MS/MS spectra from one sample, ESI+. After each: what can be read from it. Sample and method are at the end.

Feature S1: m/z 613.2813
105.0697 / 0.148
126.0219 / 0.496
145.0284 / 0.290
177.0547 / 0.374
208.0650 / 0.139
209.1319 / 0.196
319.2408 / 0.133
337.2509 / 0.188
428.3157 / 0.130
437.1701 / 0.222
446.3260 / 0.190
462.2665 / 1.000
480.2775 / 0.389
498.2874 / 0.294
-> The ion is C26H49N2O10S2+. Class: Steroids and steroid derivatives. Elutes at 333 s.

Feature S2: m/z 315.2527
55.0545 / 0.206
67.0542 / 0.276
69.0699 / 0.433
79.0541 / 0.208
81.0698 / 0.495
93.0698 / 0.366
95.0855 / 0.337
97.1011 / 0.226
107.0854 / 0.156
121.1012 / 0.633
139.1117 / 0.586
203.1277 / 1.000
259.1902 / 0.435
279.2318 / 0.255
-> Precursor loses 2 H2O to 279.2318, C4H8 to 259.1902. Peaks explained: 203.1277 C10H19O4+, 121.1012 C9H13+. Likely Dibutyl sebacate, CCCCOC(=O)CCCCCCCCC(=O)OCCCC (C18H34O4, [M+H]+). Class: Fatty Acyls. Elutes at 335 s.
Ranked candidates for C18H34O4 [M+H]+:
  Dibutyl sebacate, CCCCOC(=O)CCCCCCCCC(=O)OCCCC, p=0.85
  something else, p=0.15

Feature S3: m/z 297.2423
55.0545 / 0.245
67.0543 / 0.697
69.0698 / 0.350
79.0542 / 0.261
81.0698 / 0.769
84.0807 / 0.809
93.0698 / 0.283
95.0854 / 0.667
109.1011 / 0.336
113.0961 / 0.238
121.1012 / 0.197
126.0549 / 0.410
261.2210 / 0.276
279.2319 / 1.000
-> Precursor loses H2O to 279.2319, 2 H2O to 261.2210. Small ions: 84.0807 C5H10N+, 81.0698 C6H9+, 67.0543 C5H7+. Often a marker: 84.0807 (lysine or pipecolate immonium); isomers are possible. Formula: undetermined. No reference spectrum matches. Elutes at 337 s.

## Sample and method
Sample origin: Mus musculus
Acquired on: Q Exactive
Study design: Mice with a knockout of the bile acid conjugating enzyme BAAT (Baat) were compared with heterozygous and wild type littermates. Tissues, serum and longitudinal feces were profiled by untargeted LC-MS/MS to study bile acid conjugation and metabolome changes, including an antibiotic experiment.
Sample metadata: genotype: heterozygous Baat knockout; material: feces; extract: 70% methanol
Title: BAAT knockout mouse metabolome
Accession: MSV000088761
